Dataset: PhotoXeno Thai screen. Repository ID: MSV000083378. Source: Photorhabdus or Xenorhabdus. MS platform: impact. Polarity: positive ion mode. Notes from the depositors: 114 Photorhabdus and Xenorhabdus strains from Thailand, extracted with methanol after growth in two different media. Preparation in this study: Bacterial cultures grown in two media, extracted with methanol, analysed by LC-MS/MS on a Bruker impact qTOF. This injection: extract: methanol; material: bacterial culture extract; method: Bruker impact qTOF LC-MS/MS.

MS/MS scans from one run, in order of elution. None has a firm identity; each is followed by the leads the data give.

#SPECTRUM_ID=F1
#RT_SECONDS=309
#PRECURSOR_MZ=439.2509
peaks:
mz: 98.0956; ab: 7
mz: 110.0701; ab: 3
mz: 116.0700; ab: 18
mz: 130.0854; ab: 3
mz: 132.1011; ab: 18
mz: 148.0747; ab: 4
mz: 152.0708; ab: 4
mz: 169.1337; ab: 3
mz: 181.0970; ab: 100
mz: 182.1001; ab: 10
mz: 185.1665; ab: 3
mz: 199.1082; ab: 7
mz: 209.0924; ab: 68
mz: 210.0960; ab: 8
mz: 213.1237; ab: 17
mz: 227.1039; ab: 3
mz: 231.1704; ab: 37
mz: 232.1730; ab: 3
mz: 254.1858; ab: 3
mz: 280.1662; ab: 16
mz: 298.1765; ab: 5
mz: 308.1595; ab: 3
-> Tentative composition C21H35N4O6+. (p = 0.79).
Fragment ions: 98.0956 C6H12N+; 116.0700 C5H10NO2+; 132.1011 C6H14NO2+; 181.0970 C9H13N2O2+; 199.1082 C9H15N2O3+

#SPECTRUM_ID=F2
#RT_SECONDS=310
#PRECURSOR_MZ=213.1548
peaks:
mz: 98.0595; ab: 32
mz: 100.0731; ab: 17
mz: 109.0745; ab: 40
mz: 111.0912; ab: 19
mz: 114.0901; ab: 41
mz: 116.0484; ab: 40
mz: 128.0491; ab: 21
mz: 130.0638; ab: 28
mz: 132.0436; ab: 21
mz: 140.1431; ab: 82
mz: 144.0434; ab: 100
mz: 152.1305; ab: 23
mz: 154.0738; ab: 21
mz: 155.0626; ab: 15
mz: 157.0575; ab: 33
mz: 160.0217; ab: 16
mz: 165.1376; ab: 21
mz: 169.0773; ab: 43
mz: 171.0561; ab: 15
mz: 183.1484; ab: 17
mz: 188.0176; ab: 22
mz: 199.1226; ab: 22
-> Fragments with one fitting formula: 140.1431 C9H18N+.

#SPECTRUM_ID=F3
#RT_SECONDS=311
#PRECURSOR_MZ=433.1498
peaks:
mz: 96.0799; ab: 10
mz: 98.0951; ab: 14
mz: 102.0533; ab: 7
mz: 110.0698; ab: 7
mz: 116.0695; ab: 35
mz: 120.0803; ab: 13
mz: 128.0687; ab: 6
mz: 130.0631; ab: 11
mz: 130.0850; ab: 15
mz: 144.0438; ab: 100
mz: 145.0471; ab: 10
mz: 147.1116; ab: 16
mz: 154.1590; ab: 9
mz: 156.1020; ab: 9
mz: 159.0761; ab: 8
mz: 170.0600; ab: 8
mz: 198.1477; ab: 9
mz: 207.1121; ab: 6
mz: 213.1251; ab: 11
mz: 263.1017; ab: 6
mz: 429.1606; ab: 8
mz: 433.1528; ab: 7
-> Ranked ion formulas (unconfirmed): C20H25N4O5S+, score 0.11. Fragments with one fitting formula: 154.1590 C10H20N+, 116.0695 C5H10NO2+, 102.0533 C4H8NO2+, 98.0951 C6H12N+.

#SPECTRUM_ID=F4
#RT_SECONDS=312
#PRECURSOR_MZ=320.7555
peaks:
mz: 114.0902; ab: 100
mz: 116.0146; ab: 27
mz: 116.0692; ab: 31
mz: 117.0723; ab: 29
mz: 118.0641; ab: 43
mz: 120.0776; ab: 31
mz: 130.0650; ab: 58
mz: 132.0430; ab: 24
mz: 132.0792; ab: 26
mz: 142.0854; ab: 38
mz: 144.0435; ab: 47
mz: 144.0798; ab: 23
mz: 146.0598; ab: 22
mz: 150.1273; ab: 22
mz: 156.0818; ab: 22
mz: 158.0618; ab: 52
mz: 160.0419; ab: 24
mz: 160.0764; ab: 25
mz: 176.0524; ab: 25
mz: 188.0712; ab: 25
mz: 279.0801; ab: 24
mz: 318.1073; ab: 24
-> Fragments with one fitting formula: 116.0692 C5H10NO2+.

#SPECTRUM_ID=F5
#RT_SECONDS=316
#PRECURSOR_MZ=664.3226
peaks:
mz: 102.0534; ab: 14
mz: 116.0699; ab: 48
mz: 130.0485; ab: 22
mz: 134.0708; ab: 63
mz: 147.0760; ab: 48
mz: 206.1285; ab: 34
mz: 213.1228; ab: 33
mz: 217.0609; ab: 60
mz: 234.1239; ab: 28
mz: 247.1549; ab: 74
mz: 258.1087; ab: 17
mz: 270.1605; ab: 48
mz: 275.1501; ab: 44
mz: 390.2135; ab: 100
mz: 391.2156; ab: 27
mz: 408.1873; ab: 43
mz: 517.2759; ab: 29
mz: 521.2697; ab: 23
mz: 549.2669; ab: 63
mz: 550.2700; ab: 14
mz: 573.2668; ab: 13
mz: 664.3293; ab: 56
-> Fragments with one fitting formula: 116.0699 C5H10NO2+, 102.0534 C4H8NO2+.

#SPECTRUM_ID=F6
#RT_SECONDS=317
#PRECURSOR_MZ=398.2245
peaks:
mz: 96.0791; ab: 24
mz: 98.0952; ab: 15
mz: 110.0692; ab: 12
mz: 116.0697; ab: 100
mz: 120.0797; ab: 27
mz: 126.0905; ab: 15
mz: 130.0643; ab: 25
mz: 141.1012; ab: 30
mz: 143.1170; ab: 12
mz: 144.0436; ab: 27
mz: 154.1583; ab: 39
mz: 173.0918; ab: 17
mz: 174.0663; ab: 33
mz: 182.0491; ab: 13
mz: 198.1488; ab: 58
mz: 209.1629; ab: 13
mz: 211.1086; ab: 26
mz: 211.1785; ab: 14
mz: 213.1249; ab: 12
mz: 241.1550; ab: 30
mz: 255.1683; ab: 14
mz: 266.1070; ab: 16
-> Ranked ion formulas (unconfirmed): C19H32N3O6+, score 0.12. Fragments with one fitting formula: 154.1583 C10H20N+, 116.0697 C5H10NO2+, 98.0952 C6H12N+.

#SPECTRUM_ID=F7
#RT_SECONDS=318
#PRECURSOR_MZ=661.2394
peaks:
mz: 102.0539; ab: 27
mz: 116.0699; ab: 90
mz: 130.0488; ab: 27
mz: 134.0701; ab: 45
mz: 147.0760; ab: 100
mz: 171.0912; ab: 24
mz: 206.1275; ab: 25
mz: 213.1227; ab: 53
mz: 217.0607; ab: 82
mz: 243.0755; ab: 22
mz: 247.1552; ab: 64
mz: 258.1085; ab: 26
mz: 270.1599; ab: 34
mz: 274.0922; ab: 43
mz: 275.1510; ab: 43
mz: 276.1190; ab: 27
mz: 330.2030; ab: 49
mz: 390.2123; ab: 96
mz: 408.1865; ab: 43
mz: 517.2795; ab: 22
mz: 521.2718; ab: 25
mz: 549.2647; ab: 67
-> Fragments with one fitting formula: 116.0699 C5H10NO2+, 102.0539 C4H8NO2+.

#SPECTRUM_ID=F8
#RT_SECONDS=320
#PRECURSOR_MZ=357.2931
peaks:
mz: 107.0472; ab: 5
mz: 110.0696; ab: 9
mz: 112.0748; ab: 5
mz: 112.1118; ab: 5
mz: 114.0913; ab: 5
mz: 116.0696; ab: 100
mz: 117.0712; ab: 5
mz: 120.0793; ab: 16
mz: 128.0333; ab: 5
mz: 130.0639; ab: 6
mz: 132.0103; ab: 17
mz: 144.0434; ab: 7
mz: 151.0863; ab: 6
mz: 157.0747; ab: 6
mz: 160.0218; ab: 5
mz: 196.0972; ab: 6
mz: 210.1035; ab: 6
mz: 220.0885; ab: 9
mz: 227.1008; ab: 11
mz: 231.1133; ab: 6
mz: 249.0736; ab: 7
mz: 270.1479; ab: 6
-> Fragments with one fitting formula: 116.0696 C5H10NO2+, 112.1118 C7H14N+.
